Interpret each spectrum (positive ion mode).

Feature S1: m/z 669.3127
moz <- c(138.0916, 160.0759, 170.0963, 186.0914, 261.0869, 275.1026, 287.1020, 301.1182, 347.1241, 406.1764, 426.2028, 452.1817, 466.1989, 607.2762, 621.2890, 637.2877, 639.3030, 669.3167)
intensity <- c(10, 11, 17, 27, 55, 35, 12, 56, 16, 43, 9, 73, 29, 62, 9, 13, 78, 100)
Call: Mass differences fit CH2O to 639.3030, CH4O to 637.2877. Low-mass fragments fit 170.0963 C12H12N+, 138.0916 C8H12NO+. Ranked ion formulas (unconfirmed): C34H45N4O10+, score 0.19. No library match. CE 27.5.

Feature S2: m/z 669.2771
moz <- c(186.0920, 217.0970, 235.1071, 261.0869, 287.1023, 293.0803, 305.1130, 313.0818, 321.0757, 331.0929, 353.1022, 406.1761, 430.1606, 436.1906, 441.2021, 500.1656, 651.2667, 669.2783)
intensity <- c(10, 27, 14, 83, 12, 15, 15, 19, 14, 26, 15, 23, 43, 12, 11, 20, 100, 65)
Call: Mass differences fit H2O to 651.2667. Ranked ion formulas (unconfirmed): C33H41N4O11+, score 0.36. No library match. CE 27.5.

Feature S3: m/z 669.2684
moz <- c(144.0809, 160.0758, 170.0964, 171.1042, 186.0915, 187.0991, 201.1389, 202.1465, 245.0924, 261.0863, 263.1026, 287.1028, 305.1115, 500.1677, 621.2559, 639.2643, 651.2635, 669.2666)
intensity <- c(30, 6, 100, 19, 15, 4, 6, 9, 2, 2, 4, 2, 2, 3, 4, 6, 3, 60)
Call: Low-mass fragments fit 170.0964 C12H12N+, 144.0809 C10H10N+. No confident formula. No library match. CE 27.5.

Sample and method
Study organism: Selaginella moellendorffii
Acquired on: Q Exactive
Data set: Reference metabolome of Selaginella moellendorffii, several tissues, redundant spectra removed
